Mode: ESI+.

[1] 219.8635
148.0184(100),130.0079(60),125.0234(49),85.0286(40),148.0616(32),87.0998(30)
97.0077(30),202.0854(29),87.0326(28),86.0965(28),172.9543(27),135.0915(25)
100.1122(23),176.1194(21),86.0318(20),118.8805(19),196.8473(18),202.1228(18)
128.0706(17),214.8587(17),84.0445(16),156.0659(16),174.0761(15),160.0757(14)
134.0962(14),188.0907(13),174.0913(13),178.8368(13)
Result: Not annotated. Elutes at 40 s.

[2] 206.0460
206.0457(100) = C5H13NNaO4S+ (precursor),146.9722(45) = C2H4NaO4S+ (loss of C3H9N),85.0285(34) = C4H5O2+,87.0324(22),86.0318(16),86.0965(16) = C5H12N+
160.1120(13),188.1061(10),147.0542(10),193.9461(9),107.0603(8),147.0803(6)
84.9598(6),114.0553(5) = C5H8NO2+ (loss of H5NaO2S),126.0895(4) = C5H13NNaO+ (loss of SO3),132.1017(4),116.0705(4) = C5H10NO2+ (loss of H3NaO2S),150.9001(4)
188.0704(4),182.9501(3),88.0757(3) = C4H10NO+,132.8894(3),160.0755(3),120.0236(3)
178.0859(3),182.9801(3),146.0959(3),96.0444(2) = C5H6NO+
Result: Tentatively choline sulfate, C[N+](C)(C)CCOS(=O)(=O)[O-] (C5H13NO4S, [M+Na]+). This spectrum alone may not be enough to confirm it. (p = 0.56). Elutes at 41 s.
Structure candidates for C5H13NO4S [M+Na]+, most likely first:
choline sulfate, C[N+](C)(C)CCOS(=O)(=O)[O-] (56%)
not listed (44%)

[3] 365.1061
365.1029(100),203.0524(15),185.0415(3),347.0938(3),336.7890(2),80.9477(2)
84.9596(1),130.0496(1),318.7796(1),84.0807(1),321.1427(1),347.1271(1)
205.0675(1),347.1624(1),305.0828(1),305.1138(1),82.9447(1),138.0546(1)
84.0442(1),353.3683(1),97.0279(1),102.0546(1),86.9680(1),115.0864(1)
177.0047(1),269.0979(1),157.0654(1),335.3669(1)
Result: Precursor loses C6H10O5 to 203.0524, C6H12O6 to 185.0415. Fragments with one fitting formula: 138.0546 C7H8NO2+, 130.0496 C5H8NO3+, 84.0807 C5H10N+, 84.0442 C4H6NO+. Elutes at 41 s.

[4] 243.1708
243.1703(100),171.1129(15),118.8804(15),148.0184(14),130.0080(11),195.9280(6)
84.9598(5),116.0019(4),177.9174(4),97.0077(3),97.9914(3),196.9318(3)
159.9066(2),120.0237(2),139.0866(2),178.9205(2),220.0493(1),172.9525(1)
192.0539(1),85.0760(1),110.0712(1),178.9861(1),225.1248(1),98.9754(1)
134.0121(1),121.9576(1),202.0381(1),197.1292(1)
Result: Fragments with one fitting formula: 171.1129 C8H15N2O2+, 139.0866 C7H11N2O+, 85.0760 C4H9N2+. Elutes at 43 s.

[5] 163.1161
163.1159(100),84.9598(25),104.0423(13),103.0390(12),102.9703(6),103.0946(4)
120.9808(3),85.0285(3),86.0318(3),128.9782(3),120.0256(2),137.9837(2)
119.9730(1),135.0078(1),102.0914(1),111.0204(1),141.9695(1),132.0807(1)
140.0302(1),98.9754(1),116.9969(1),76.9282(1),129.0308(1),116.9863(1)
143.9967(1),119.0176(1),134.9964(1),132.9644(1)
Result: Ion formula probably C7H16NO3+. The selected precursor is its M+1 isotope peak. Elutes at 45 s.

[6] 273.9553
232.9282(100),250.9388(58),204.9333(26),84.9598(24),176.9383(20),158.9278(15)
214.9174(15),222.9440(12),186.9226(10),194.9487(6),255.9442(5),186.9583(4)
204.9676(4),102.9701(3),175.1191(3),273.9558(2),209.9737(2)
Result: Reads as inorganic or metal-containing ion. (p = 0.80). Elutes at 47 s.

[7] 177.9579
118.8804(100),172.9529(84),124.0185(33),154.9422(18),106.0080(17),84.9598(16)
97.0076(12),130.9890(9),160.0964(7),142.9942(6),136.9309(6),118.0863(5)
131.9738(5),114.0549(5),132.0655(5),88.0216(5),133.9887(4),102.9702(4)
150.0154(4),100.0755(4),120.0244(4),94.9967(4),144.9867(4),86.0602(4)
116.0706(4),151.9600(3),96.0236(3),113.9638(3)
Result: Reads as inorganic or metal-containing ion. (p = 0.80). Elutes at 47 s.

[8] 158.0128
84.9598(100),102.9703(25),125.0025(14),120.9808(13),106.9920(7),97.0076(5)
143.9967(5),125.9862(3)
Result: Reads as calcium adduct ion (CaC4H8NO3+). (p = 0.75). Elutes at 48 s.

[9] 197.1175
197.1165(100) = C11H17O3+ (precursor),179.1065(96) = C11H15O2+ (loss of H2O),152.0567(59),135.1167(50) = C10H15+ (loss of CH2O3),107.0855(32) = C8H11+ (loss of C3H6O3),133.1011(30) = C10H13+ (loss of CH2O2 + H2O)
161.0961(27) = C11H13O+ (loss of 2 H2O),95.0492(11) = C6H7O+,93.0699(10) = C7H9+,84.9598(9),137.0960(9) = C9H13O+ (loss of C2H4O2),137.0596(8) = C8H9O2+ (loss of C3H8O)
151.1115(7) = C10H15O+ (loss of CH2O2),105.0696(7) = C8H9+ (loss of C3H8O3),141.0544(7) = C7H9O3+ (loss of C4H8),109.1010(7) = C8H13+ (loss of C3H4O3),119.0850(6) = C9H11+ (loss of C2H6O3),155.1069(6) = C9H15O2+ (loss of C2H2O)
178.9865(5),97.0079(5),109.0645(5) = C7H9O+ (loss of C4H8O2),91.0541(4) = C7H7+,151.0750(4) = C9H11O2+ (loss of C2H6O),174.0069(4)
123.0438(4) = C7H7O2+ (loss of C4H10O),151.0390(4),95.0854(4),123.0801(4)
Result: [M+H]+ of C11H16O3; probably Loliolide, CC1(C)CC(O)CC2(C)OC(=O)C=C12 or a near isomer. (p = 0.78). Elutes at 50 s.
Structure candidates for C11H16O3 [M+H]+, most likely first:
Loliolide, CC1(C)CC(O)CC2(C)OC(=O)C=C12 (41%)
not listed (59%)

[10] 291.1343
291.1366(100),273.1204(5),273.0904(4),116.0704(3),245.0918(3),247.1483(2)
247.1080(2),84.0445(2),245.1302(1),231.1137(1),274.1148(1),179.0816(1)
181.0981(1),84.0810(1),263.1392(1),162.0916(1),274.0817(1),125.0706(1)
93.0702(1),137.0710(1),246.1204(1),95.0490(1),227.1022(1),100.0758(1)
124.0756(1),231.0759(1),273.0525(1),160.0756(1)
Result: Precursor loses CO to 263.1392, C2H6O to 245.0918, C2H4O2 to 231.1137, C5H7NO3 to 162.0916. Fragments with one fitting formula: 137.0710 C7H9N2O+, 125.0706 C6H9N2O+, 124.0756 C7H10NO+, 116.0704 C5H10NO2+, 100.0758 C5H10NO+, 95.0490 C6H7O+, 93.0702 C7H9+, 84.0810 C5H10N+, 84.0445 C4H6NO+. Possible markers: 84.0810 (lysine or pipecolate immonium), 84.0445 (glutamate or glutamine fragment). Elutes at 75 s.

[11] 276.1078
138.0549(100) = C7H8NO2+,144.0656(18) = C6H10NO3+,168.0655(16) = C8H10NO3+,126.0550(16) = C6H8NO2+,216.1231(15),186.0762(12) = C8H12NO4+ (loss of C3H6O3)
98.0600(7) = C5H8NO+,96.0444(6) = C5H6NO+,258.1142(6),173.1287(6),84.0446(5) = C4H6NO+,230.1151(5)
102.0547(4),216.1025(3),232.1503(3),259.1079(3),85.0284(3),109.0283(3)
258.0863(3),115.0752(3),202.0867(2),186.1274(2),172.1119(2)
Result: Likely N-Acetylmuramic Acid, CC(=O)NC1C(O)OC(CO)C(O)C1OC(C)C(=O)O (C11H19NO8, [M+H-H2O]+). Likely class: Organooxygen compounds. (p = 0.74). Elutes at 91 s.
Structure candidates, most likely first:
N-Acetylmuramic Acid, CC(=O)NC1C(O)OC(CO)C(O)C1OC(C)C(=O)O as [M+H-H2O]+ (74%)
CC(O)=NC1C2OCC(O2)C(O)C1OC(C)C(=O)O as [M+H]+ (13%)
not listed (13%)

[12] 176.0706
81.0336(100) = C5H5O+ (loss of C5H5NO),176.0700(25) = C10H10NO2+ (precursor),125.0025(17),130.0651(13) = C9H8N+ (loss of CH2O2),158.0600(10) = C10H8NO+ (loss of H2O),106.9919(5)
97.0076(4),158.0027(4),112.0868(2),148.0757(2)
Result: Tentatively O=Cc1cccn1Cc1ccco1 (C10H9NO2, [M+H]+). (p = 0.64). Elutes at 98 s.
Structure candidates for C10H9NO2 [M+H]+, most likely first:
O=Cc1cccn1Cc1ccco1 (64%)
not listed (36%)

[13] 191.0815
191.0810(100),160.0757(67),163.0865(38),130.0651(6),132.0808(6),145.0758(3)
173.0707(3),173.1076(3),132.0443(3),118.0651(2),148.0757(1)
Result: Ion formula C10H11N2O2+; adduct and structure open. Elutes at 133 s.

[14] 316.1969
87.0442(100) = C4H7O2+,175.0966(26),263.1491(7) = C12H23O6+ (loss of 2 H2O + NH3),131.0703(7) = C6H11O3+,89.0598(4) = C4H9O2+,157.0862(3)
298.1128(2)
Result: Ion formula probably C12H30NO8+. (p = 0.66). Elutes at 157 s.

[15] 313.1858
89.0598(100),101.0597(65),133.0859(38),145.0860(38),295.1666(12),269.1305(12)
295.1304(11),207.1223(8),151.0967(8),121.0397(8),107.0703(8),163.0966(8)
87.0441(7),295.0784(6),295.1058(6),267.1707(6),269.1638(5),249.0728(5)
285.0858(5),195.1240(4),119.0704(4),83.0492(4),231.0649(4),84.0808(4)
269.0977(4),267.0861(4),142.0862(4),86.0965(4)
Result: Formula candidates: C13H29O8+ (60% of fragment height). Fragments with one fitting formula: 163.0966 C7H15O4+, 151.0967 C6H15O4+, 133.0859 C6H13O3+, 107.0703 C4H11O3+, 101.0597 C5H9O2+, 89.0598 C4H9O2+, 87.0441 C4H7O2+. Possible markers: 133.0859 (polyethylene glycol unit), 89.0598 (polyethylene glycol unit). Elutes at 158 s.

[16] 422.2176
422.2158(100) = C22H32NO7+ (precursor),130.1591(13) = C8H20N+,404.1343(13),404.2070(8) = C22H30NO6+ (loss of H2O),101.0598(6) = C5H9O2+,405.1154(5)
125.0960(5) = C8H13O+,376.1438(4),386.1222(4),387.1050(4),358.1313(3),386.1651(3)
405.1658(3),95.0490(3) = C6H7O+,83.0493(3) = C5H7O+,135.0804(3) = C9H11O+,190.0865(3) = C11H12NO2+,316.1201(2)
342.1370(2),298.1092(2),124.0756(2) = C7H10NO+,125.0598(2) = C7H9O2+,323.0934(2),340.1220(2)
359.1176(2),251.1070(2),120.0806(2) = C8H10N+,314.1042(2)
Result: Ion formula probably C22H32NO7+. (p = 0.70). Elutes at 188 s.

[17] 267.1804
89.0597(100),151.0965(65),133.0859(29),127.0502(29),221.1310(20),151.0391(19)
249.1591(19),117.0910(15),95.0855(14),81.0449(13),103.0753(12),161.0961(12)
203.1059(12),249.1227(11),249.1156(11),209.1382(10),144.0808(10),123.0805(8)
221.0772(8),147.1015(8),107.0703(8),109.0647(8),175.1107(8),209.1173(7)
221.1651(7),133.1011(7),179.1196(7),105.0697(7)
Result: Formula candidates: C12H27O6+ (51% of fragment height). Fragments with one fitting formula: 151.0965 C6H15O4+, 147.1015 C7H15O3+, 133.0859 C6H13O3+, 127.0502 C5H7N2O2+, 117.0910 C6H13O2+, 107.0703 C4H11O3+, 103.0753 C5H11O2+, 89.0597 C4H9O2+, 81.0449 C4H5N2+. Possible markers: 133.0859 (polyethylene glycol unit), 89.0597 (polyethylene glycol unit). Elutes at 222 s.

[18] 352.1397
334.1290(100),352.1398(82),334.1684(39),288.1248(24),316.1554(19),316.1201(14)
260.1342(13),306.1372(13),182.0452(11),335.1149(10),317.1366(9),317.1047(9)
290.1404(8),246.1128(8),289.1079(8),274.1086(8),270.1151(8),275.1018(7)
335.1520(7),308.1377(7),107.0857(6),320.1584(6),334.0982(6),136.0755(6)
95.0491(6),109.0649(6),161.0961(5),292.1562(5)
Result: Ion formula C17H22NO7+; adduct and structure open. Elutes at 225 s.

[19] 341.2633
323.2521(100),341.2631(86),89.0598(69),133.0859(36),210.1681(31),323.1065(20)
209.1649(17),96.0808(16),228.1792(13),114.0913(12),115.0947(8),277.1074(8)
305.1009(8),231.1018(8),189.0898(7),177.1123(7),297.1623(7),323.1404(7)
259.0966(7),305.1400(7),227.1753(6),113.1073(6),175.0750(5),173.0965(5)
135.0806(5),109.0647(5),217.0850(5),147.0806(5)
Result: Ion formula probably C18H34N3O3+. The selected precursor is its M+1 isotope peak. Elutes at 227 s.

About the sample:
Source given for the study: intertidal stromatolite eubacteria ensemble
Mass spectrometer: Q Exactive
Study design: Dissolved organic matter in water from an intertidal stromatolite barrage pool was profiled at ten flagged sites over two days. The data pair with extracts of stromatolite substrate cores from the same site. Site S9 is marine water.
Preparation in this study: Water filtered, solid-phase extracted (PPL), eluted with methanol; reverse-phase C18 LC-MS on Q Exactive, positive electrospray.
Material: pool water (dissolved organic matter)
Method: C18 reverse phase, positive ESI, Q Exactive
Setting: stromatolite barrage pool
Site: S2
Extract: methanol (100%)
Data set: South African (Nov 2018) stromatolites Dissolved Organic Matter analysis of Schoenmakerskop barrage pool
